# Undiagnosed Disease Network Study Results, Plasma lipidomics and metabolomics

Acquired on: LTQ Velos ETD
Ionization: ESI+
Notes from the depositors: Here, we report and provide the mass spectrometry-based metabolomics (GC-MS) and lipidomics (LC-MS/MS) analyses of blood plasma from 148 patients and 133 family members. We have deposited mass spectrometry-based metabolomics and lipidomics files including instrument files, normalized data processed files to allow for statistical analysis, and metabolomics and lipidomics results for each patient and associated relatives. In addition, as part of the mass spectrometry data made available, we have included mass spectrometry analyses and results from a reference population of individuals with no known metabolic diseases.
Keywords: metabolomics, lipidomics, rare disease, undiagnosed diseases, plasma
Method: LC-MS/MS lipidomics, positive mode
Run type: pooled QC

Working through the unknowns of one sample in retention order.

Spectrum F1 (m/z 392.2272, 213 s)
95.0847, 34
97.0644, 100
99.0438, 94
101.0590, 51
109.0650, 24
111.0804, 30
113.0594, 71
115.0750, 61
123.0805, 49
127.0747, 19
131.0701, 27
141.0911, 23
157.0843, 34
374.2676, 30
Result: Best ion formula, uncertain: C18H34NO8+. Estimated probability 0.64.
Peak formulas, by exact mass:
  95.0847 = C7H11+
  97.0644 = C6H9O+
  99.0438 = C5H7O2+
  101.0590 = C5H9O2+
  109.0650 = C7H9O+
  111.0804 = C7H11O+
  113.0594 = C6H9O2+
  115.0750 = C6H11O2+
  123.0805 = C8H11O+
  127.0747 = C7H11O2+
  131.0701 = C6H11O3+
  141.0911 = C8H13O2+

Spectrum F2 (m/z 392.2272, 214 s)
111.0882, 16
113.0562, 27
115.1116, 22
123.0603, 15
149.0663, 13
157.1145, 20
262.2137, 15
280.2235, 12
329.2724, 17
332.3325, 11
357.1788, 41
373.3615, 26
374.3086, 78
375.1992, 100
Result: Small ions: 115.1116 C7H15O+. Formula: undetermined. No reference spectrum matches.

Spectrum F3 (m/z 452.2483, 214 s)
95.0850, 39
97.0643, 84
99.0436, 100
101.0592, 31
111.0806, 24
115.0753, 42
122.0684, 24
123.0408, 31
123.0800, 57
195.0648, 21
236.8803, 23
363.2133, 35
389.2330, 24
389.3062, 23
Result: Small ions: 115.0753 C6H11O2+, 111.0806 C7H11O+, 95.0850 C7H11+. Formula: undetermined. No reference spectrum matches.

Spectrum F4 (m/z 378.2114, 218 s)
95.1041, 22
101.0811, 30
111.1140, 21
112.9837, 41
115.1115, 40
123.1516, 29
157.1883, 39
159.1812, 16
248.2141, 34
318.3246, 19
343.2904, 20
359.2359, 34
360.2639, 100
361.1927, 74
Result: Small ions: 115.1115 C7H15O+, 101.0811 C3H9N4+. Formula: undetermined. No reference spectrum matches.

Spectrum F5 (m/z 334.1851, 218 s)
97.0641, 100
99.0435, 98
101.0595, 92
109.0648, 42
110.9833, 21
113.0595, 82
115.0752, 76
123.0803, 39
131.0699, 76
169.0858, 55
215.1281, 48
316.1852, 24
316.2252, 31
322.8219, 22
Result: Likely formula C15H24O7 ([M+NH4]+, ion C15H28NO7+). This scan alone may not settle the call. Estimated probability 0.75.
Peak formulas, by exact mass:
  97.0641 = C6H9O+
  99.0435 = C5H7O2+
  101.0595 = C5H9O2+
  109.0648 = C7H9O+
  113.0595 = C6H9O2+
  115.0752 = C6H11O2+
  123.0803 = C8H11O+
  131.0699 = C6H11O3+
  169.0858 = C9H13O3+ (C6H15NO4 lost)
  215.1281 = C11H19O4+ (C4H9NO3 lost)

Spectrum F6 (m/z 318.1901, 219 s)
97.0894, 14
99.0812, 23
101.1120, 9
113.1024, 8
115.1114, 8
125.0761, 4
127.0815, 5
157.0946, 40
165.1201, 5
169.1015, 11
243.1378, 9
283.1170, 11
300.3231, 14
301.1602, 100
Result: Best ion formula, uncertain: C15H28NO6+. This scan alone may not settle the call.

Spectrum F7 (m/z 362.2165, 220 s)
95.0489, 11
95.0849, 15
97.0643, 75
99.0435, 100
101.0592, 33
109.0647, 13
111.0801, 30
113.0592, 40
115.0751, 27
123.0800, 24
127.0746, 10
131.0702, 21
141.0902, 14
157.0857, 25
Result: Likely formula C17H28O7 ([M+NH4]+, ion C17H32NO7+). Estimated probability 0.78.
Peak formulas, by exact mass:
  95.0489 = C6H7O+
  95.0849 = C7H11+
  97.0643 = C6H9O+
  99.0435 = C5H7O2+
  101.0592 = C5H9O2+
  109.0647 = C7H9O+
  111.0801 = C7H11O+
  113.0592 = C6H9O2+
  115.0751 = C6H11O2+
  123.0800 = C8H11O+
  127.0746 = C7H11O2+
  131.0702 = C6H11O3+
  141.0902 = C8H13O2+
  157.0857 = C8H13O3+

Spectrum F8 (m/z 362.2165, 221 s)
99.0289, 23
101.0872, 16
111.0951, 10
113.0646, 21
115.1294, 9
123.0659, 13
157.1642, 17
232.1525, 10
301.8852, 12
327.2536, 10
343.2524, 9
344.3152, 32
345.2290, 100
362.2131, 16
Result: The ion is C17H32NO7+. This scan alone may not settle the call. Some main peaks are unassigned, so the spectrum may be mixed.

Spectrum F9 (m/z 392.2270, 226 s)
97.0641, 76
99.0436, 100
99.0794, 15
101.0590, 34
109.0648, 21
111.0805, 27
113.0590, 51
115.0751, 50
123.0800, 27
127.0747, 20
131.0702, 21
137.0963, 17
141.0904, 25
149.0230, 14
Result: Best ion formula, uncertain: C18H34NO8+. Estimated probability 0.64.
Peak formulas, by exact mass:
  97.0641 = C6H9O+
  99.0436 = C5H7O2+
  99.0794 = C6H11O+
  101.0590 = C5H9O2+
  109.0648 = C7H9O+
  111.0805 = C7H11O+
  113.0590 = C6H9O2+
  115.0751 = C6H11O2+
  123.0800 = C8H11O+
  127.0747 = C7H11O2+
  131.0702 = C6H11O3+
  137.0963 = C9H13O+
  141.0904 = C8H13O2+
  149.0230 = C8H5O3+

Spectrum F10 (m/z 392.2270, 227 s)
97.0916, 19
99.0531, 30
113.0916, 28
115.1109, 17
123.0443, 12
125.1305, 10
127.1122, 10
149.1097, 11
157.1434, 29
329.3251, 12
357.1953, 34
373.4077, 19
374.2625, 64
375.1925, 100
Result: Small ions: 127.1122 C8H15O+, 123.0443 C7H7O2+. Formula: undetermined. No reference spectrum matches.

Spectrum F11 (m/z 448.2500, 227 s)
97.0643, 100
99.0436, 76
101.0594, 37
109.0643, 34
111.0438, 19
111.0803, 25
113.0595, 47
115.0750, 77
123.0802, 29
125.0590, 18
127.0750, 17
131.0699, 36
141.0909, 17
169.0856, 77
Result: Best ion formula, uncertain: C21H38NO9+. Estimated probability 0.59.
Peak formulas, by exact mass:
  97.0643 = C6H9O+
  99.0436 = C5H7O2+
  101.0594 = C5H9O2+
  109.0643 = C7H9O+
  111.0438 = C6H7O2+
  111.0803 = C7H11O+
  113.0595 = C6H9O2+
  115.0750 = C6H11O2+
  123.0802 = C8H11O+
  125.0590 = C7H9O2+
  127.0750 = C7H11O2+
  131.0699 = C6H11O3+
  141.0909 = C8H13O2+
  169.0856 = C9H13O3+

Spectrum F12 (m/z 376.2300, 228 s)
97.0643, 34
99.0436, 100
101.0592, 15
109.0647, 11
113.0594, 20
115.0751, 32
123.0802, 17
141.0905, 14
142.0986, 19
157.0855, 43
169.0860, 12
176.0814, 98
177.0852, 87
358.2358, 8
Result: Small ions: 169.0860 C9H13O3+, 157.0855 C8H13O3+, 123.0802 C8H11O+, 115.0751 C6H11O2+, 113.0594 C6H9O2+, 109.0647 C7H9O+. Formula: undetermined. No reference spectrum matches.

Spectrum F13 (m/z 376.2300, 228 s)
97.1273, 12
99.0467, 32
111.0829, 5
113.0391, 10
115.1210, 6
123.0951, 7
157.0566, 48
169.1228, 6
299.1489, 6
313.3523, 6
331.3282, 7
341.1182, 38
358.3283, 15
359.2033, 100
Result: Losses from the precursor: NH3 to 359.2033. Small ions: 113.0391 C9H5+. Formula: undetermined. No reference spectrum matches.

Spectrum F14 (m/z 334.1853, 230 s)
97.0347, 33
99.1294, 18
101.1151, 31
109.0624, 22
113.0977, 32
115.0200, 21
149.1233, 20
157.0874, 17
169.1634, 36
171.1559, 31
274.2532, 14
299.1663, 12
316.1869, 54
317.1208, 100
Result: The ion is C15H28NO7+. This scan alone may not settle the call. Some main peaks are unassigned, so the spectrum may be mixed.

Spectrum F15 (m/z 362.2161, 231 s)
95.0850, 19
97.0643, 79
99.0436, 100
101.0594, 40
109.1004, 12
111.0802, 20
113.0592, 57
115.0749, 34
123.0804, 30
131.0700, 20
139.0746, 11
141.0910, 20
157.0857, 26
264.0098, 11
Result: Likely formula C17H28O7 ([M+NH4]+, ion C17H32NO7+). Estimated probability 0.79.
Peak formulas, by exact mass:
  95.0850 = C7H11+
  97.0643 = C6H9O+
  99.0436 = C5H7O2+
  101.0594 = C5H9O2+
  109.1004 = C8H13+
  111.0802 = C7H11O+
  113.0592 = C6H9O2+
  115.0749 = C6H11O2+
  123.0804 = C8H11O+
  131.0700 = C6H11O3+
  139.0746 = C8H11O2+
  141.0910 = C8H13O2+
  157.0857 = C8H13O3+

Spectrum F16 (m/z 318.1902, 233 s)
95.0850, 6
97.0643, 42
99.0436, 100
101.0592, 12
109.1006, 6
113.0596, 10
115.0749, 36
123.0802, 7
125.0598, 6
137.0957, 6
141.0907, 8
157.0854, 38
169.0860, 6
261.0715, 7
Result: Likely formula C15H24O6 ([M+NH4]+, ion C15H28NO6+). Estimated probability 0.88.
Peak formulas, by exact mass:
  95.0850 = C7H11+
  97.0643 = C6H9O+
  99.0436 = C5H7O2+
  101.0592 = C5H9O2+
  109.1006 = C8H13+
  113.0596 = C6H9O2+
  115.0749 = C6H11O2+
  123.0802 = C8H11O+ (C7H17NO5 lost)
  125.0598 = C7H9O2+ (C8H19NO4 lost)
  137.0957 = C9H13O+ (C6H15NO5 lost)
  141.0907 = C8H13O2+ (C7H15NO4 lost)
  157.0854 = C8H13O3+ (C7H15NO3 lost)
  169.0860 = C9H13O3+ (C6H15NO3 lost)
Structure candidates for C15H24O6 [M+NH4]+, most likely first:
  CC=COC1C(C2COC(C)(C)O2)OC2OC(C)(C)OC21 (0.11)
  other (0.89)

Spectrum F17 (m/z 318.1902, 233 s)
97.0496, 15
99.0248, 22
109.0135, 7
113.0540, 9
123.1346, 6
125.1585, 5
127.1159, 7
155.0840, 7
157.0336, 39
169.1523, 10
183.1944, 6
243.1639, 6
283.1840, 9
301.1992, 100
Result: The ion is C15H28NO6+. This scan alone may not settle the call. Some main peaks are unassigned, so the spectrum may be mixed.

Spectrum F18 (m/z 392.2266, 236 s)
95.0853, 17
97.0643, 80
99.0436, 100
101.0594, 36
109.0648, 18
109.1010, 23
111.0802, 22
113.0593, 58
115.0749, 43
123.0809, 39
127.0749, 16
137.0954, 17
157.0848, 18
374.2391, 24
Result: Best ion formula, uncertain: C18H34NO8+. Estimated probability 0.64.
Peak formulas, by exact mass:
  95.0853 = C7H11+
  97.0643 = C6H9O+
  99.0436 = C5H7O2+
  101.0594 = C5H9O2+
  109.0648 = C7H9O+
  109.1010 = C8H13+
  111.0802 = C7H11O+
  113.0593 = C6H9O2+
  115.0749 = C6H11O2+
  123.0809 = C8H11O+
  127.0749 = C7H11O2+
  137.0954 = C9H13O+
  157.0848 = C8H13O3+

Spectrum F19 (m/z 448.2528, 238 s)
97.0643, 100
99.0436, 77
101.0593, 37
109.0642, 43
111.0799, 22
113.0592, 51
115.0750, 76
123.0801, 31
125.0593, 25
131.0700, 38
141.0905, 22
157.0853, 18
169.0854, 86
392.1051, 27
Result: Best ion formula, uncertain: C21H38NO9+. Estimated probability 0.59.
Peak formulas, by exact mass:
  97.0643 = C6H9O+
  99.0436 = C5H7O2+
  101.0593 = C5H9O2+
  109.0642 = C7H9O+
  111.0799 = C7H11O+
  113.0592 = C6H9O2+
  115.0750 = C6H11O2+
  123.0801 = C8H11O+
  125.0593 = C7H9O2+
  131.0700 = C6H11O3+
  141.0905 = C8H13O2+
  157.0853 = C8H13O3+
  169.0854 = C9H13O3+

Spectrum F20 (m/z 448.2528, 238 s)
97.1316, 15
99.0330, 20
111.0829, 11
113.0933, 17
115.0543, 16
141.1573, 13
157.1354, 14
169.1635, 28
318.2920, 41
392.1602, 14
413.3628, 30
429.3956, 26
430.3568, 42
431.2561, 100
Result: Small ions: 115.0543 C9H7+. Formula: undetermined. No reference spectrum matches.

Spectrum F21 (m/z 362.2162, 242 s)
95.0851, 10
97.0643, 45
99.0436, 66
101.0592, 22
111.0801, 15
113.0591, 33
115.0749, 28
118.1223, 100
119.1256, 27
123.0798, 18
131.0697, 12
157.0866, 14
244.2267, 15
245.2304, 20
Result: The ion is C17H32NO7+. This scan alone may not settle the call. Estimated probability 0.95.
Peak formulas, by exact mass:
  95.0851 = C7H11+
  97.0643 = C6H9O+
  99.0436 = C5H7O2+
  101.0592 = C5H9O2+
  111.0801 = C7H11O+
  113.0591 = C6H9O2+
  115.0749 = C6H11O2+
  123.0798 = C8H11O+
  131.0697 = C6H11O3+
  244.2267 = C14H30NO2+ (C3H2O5 lost)

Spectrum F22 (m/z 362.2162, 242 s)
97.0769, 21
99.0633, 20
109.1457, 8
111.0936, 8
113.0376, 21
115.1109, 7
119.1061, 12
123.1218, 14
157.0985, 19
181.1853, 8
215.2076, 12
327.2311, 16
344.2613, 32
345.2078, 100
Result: The ion is C17H32NO7+. This scan alone may not settle the call. Some main peaks are unassigned, so the spectrum may be mixed.

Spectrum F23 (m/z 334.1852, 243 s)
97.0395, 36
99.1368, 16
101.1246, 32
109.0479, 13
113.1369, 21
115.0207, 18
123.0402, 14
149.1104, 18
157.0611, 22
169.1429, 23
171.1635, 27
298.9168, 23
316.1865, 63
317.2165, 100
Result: The ion is C15H28NO7+. This scan alone may not settle the call.

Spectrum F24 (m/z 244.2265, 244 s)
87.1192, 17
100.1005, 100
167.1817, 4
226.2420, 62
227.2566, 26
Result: Best ion formula, uncertain: C14H30NO2+. This scan alone may not settle the call. Some main peaks are unassigned, so the spectrum may be mixed.

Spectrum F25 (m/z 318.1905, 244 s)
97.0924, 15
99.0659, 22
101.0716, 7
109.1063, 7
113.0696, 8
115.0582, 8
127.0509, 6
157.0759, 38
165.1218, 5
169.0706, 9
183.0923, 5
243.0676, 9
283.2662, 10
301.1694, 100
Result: The ion is C15H28NO6+. This scan alone may not settle the call. Some main peaks are unassigned, so the spectrum may be mixed.

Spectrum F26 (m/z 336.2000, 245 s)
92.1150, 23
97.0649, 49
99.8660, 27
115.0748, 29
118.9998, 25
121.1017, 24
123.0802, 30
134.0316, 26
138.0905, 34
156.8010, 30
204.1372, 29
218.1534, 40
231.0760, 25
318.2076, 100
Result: Best ion formula, uncertain: C15H30NO7+. Another ion of the same compound would help confirm this. Estimated probability 0.89.
Peak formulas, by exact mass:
  97.0649 = C6H9O+
  115.0748 = C6H11O2+
  121.1017 = C9H13+
  123.0802 = C8H11O+
  138.0905 = C8H12NO+ (C7H18O6 lost)
  204.1372 = C13H18NO+ (C2H12O6 lost)
  218.1534 = C14H20NO+ (CH10O6 lost)

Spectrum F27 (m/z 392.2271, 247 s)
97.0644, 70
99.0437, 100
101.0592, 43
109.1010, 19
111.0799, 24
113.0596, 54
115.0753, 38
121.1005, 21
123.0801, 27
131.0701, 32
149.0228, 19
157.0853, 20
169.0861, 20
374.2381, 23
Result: Best ion formula, uncertain: C18H34NO8+. Estimated probability 0.64.
Peak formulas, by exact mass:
  97.0644 = C6H9O+
  99.0437 = C5H7O2+
  101.0592 = C5H9O2+
  109.1010 = C8H13+
  111.0799 = C7H11O+
  113.0596 = C6H9O2+
  115.0753 = C6H11O2+
  121.1005 = C9H13+
  123.0801 = C8H11O+
  131.0701 = C6H11O3+
  149.0228 = C8H5O3+
  157.0853 = C8H13O3+
  169.0861 = C9H13O3+

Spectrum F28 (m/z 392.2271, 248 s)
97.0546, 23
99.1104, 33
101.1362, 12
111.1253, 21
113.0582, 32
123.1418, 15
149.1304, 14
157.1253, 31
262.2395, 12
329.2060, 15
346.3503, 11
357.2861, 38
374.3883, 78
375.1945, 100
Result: Best ion formula, uncertain: C18H34NO8+. This scan alone may not settle the call. Some main peaks are unassigned, so the spectrum may be mixed.

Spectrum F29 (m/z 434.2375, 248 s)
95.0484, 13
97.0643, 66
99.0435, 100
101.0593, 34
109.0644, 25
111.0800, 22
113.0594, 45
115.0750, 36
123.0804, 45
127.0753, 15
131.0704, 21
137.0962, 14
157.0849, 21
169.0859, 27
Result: Best ion formula, uncertain: C20H36NO9+. Estimated probability 0.71.
Peak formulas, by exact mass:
  95.0484 = C6H7O+
  97.0643 = C6H9O+
  99.0435 = C5H7O2+
  101.0593 = C5H9O2+
  109.0644 = C7H9O+
  111.0800 = C7H11O+
  113.0594 = C6H9O2+
  115.0750 = C6H11O2+
  123.0804 = C8H11O+
  127.0753 = C7H11O2+
  131.0704 = C6H11O3+
  137.0962 = C9H13O+
  157.0849 = C8H13O3+
  169.0859 = C9H13O3+
